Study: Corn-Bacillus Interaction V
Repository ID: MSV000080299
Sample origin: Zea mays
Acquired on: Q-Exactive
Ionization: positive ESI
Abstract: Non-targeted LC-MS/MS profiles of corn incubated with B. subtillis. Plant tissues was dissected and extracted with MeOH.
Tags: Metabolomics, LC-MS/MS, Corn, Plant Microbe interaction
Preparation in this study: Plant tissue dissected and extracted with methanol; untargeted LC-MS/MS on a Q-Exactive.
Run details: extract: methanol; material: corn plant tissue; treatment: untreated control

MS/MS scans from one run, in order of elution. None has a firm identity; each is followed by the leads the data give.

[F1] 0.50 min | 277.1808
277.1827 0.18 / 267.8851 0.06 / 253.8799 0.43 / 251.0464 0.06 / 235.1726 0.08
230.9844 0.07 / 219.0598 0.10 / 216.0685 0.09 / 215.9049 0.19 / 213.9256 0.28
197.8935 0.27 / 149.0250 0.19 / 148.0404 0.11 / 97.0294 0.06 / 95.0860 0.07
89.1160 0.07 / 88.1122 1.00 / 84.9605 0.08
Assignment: Fragments with one fitting formula: 97.0294 C5H5O2+, 95.0860 C7H11+, 88.1122 C5H14N+.

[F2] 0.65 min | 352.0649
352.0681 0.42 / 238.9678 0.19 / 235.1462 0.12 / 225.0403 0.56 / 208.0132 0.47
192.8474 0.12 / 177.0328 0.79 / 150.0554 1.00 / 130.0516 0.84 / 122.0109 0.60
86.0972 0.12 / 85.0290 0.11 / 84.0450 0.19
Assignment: Ion C13H15NNaO9+, likely [M+Na]+ of C13H15NO9; structure open. This ion alone may not settle the call.
Annotated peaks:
84.0450: C4H6NO+
85.0290: C4H5O2+
86.0972: C5H12N+
150.0554: C8H8NO2+
225.0403: C10H9O6+
352.0681: precursor

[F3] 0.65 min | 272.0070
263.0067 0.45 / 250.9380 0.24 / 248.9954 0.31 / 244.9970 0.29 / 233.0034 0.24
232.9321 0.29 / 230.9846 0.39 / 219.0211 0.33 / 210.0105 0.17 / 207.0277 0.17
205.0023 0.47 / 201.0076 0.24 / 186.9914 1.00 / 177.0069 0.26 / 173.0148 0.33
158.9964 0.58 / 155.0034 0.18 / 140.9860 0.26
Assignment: Precursor loses HCN to 244.9970.

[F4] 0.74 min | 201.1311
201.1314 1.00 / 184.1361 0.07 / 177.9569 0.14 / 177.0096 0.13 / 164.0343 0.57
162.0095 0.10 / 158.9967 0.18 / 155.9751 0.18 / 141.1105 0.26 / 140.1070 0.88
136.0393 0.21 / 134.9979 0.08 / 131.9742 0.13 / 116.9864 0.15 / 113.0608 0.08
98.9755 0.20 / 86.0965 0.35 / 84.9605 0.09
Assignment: Best ion formula, uncertain: C10H18NO3+. The selected precursor is its M+1 isotope peak.

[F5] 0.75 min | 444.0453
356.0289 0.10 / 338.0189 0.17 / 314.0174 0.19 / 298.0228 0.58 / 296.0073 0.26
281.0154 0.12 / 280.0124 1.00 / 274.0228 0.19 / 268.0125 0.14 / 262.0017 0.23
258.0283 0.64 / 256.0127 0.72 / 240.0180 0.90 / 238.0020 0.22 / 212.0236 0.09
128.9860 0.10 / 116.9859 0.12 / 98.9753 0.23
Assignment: Reads as metal adduct ion.

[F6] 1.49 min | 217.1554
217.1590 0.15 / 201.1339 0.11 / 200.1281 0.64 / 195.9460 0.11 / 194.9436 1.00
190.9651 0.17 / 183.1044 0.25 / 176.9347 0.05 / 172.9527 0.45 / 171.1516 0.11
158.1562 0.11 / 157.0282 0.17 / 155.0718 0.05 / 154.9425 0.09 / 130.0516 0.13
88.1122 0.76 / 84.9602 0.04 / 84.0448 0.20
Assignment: Ion C10H21N2O3+, likely [M+H]+ of C10H20N2O3; structure open. Some main peaks are unassigned, so the spectrum may be mixed.

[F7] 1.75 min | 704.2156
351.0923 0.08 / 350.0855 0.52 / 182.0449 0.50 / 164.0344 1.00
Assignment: [2M+NH4]+ of C14H17NO9; a weak lead is DIBOA + O-Hex, O=C1C(OC2OC(CO)C(O)C(O)C2O)Oc2ccccc2N1O or something close to it. This ion alone may not settle the call.
Annotated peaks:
164.0344: C8H6NO3+
182.0449: C8H8NO4+

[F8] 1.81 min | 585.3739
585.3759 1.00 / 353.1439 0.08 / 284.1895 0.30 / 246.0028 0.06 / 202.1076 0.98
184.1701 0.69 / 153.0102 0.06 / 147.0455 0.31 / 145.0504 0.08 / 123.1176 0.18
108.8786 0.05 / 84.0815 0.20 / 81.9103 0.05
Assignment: Fragments with one fitting formula: 123.1176 C9H15+, 84.0815 C5H10N+.

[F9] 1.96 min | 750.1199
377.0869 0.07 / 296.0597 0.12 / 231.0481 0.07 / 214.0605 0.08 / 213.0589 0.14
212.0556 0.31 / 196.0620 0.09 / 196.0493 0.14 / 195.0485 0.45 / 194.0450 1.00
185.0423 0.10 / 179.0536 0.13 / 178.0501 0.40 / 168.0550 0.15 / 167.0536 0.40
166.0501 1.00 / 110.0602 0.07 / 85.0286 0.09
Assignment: Fragments with one fitting formula: 85.0286 C4H5O2+.

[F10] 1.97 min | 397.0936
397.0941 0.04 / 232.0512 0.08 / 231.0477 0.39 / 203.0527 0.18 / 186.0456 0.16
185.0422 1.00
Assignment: [M+Na]+ of C15H19NO10; a weak lead is DIMBOA + O-Hex, COc1ccc2c(c1)OC(OC1OC(CO)C(O)C(O)C1O)C(=O)N2O or something close to it. The selected precursor is its M+1 isotope peak.

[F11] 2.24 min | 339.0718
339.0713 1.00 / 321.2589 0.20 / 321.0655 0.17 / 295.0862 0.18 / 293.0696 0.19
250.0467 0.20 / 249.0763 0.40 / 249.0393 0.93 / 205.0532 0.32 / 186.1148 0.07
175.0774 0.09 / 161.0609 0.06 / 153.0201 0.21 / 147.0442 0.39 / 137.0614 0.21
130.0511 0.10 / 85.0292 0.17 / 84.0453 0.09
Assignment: Fragments with one fitting formula: 85.0292 C4H5O2+, 84.0453 C4H6NO+.

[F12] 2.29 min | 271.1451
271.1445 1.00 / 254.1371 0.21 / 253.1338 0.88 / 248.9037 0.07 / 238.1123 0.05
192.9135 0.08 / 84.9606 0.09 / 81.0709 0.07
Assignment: Precursor loses H2O to 253.1338. Candidate ion formulas, none certain: C16H19N2O2+, score 0.80. The first would be C16H18N2O2 as [M+H]+. Assuming C16H19N2O2+: fragment formulas: 253.1338 C16H17N2O+, 81.0709 C6H9+.

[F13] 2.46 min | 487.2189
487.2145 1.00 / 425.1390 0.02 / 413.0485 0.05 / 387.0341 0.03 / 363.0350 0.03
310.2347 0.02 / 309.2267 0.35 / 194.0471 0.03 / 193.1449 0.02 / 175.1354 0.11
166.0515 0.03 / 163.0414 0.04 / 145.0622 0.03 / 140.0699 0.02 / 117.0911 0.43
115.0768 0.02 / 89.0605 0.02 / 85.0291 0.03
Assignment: Fragments with one fitting formula: 89.0605 C4H9O2+, 85.0291 C4H5O2+.

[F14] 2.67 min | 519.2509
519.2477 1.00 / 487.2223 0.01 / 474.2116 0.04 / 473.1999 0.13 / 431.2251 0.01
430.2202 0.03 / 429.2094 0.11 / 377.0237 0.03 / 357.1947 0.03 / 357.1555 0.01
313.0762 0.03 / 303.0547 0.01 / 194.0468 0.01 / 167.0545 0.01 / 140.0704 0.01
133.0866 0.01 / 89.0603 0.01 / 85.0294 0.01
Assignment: Fragments with one fitting formula: 133.0866 C6H13O3+, 89.0603 C4H9O2+, 85.0294 C4H5O2+.

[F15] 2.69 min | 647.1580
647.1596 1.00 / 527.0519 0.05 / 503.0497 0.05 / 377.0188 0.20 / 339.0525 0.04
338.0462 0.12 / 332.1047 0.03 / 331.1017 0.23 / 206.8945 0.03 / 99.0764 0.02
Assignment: Likely isorhamnetin-3-O-rutinoside, COc1cc(-c2oc3cc(O)cc(O)c3c(=O)c2OC2OC(COC3OC(C)C(O)C(O)C3O)C(O)C(O)C2O)ccc1O or a close isomer (C28H32O16, [M+Na]+). Class: Flavonoids.
Chance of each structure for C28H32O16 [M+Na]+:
isorhamnetin-3-O-rutinoside, COc1cc(-c2oc3cc(O)cc(O)c3c(=O)c2OC2OC(COC3OC(C)C(O)C(O)C3O)C(O)C(O)C2O)ccc1O (35%)
Isorhamnetin 3-O-neohesperidoside, COc1cc(-c2oc3cc(O)cc(O)c3c(=O)c2OC2OC(CO)C(O)C(O)C2OC2OC(C)C(O)C(O)C2O)ccc1O (7%)
7-O-Methylrutin, COc1cc(O)c2c(=O)c(OC3OC(COC4OC(C)C(O)C(O)C4O)C(O)C(O)C3O)c(-c3ccc(O)c(O)c3)oc2c1 (6%)
Azaleatin 3-rutinoside, COc1cc(O)cc2oc(-c3ccc(O)c(O)c3)c(OC3OC(COC4OC(C)C(O)C(O)C4O)C(O)C(O)C3O)c(=O)c12 (4%)
none of these (48%)

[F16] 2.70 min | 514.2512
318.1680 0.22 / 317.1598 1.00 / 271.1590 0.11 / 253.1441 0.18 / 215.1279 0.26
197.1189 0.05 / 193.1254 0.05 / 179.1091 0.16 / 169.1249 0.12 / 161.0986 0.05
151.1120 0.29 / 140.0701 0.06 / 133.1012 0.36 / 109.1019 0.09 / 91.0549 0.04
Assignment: Fragments with one fitting formula: 151.1120 C10H15O+, 133.1012 C10H13+, 109.1019 C8H13+.

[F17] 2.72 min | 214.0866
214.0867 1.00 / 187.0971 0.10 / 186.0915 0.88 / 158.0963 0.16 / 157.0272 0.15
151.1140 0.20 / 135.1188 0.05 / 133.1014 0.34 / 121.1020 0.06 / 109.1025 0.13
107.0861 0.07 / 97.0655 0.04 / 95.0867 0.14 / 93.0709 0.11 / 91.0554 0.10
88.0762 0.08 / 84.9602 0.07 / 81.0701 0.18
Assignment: Best ion formula, uncertain: C13H12NO2+.

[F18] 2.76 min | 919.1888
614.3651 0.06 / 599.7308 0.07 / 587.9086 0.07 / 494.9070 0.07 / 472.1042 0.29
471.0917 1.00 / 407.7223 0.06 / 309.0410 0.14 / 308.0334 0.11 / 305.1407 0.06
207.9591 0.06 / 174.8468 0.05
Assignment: Best ion formula, uncertain: C42H40NaO22+.
Annotated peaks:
309.0410: C17H9O6+

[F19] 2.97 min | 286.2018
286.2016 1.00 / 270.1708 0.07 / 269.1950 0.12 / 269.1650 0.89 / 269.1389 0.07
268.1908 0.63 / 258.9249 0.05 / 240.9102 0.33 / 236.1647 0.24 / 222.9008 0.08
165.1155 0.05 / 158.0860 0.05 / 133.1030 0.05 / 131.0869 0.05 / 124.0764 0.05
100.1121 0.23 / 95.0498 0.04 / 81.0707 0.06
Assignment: The ion is C15H28NO4+.

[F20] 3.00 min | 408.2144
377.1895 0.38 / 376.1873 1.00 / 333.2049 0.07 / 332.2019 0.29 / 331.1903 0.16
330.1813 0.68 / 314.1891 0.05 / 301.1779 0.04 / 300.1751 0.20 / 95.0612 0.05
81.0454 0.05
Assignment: Precursor loses CH4O to 376.1873. Fragments with one fitting formula: 81.0454 C4H5N2+.

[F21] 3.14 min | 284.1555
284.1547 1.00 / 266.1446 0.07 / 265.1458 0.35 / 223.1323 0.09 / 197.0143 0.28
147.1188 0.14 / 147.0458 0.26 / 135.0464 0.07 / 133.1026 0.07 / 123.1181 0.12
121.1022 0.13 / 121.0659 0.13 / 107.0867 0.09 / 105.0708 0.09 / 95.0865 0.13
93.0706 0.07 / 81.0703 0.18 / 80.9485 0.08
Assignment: Precursor loses H2O to 266.1446. Fragments with one fitting formula: 81.0703 C6H9+.

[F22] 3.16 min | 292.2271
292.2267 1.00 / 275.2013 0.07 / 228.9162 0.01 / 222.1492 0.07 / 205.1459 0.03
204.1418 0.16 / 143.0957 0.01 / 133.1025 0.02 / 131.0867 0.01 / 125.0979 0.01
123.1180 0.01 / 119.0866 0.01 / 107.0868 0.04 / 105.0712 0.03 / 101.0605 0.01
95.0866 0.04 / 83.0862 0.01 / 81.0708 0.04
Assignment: Ion C18H30NO2+, likely [M+H]+ of C18H29NO2; structure open.

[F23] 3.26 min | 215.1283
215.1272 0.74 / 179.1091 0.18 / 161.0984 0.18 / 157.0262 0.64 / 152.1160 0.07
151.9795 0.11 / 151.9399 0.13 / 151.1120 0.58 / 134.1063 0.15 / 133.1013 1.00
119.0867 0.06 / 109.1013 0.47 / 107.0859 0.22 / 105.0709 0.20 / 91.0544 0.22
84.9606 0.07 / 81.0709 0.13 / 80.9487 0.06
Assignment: Best ion formula, uncertain: C11H19O4+. A better scan would help confirm this.
Annotated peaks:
81.0709: C6H9+
91.0544: C7H7+
105.0709: C8H9+
107.0859: C8H11+
109.1013: C8H13+
133.1013: C10H13+ loss of CH6O4
151.1120: C10H15O+ loss of CH2O2 + H2O
215.1272: precursor

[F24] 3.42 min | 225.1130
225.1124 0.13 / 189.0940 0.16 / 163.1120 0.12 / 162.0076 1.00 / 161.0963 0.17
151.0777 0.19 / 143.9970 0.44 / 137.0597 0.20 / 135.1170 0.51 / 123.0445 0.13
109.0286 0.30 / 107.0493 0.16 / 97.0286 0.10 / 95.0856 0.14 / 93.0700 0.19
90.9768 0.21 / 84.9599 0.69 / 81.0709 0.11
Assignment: Best ion formula, uncertain: C12H17O4+. This spectrum alone may not be enough to confirm it.

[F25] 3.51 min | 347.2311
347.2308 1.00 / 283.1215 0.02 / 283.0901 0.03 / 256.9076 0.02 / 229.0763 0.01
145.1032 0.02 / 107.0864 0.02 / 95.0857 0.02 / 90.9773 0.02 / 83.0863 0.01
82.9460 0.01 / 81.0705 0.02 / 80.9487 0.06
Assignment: Fragments with one fitting formula: 107.0864 C8H11+, 95.0857 C7H11+, 83.0863 C6H11+, 81.0705 C6H9+.
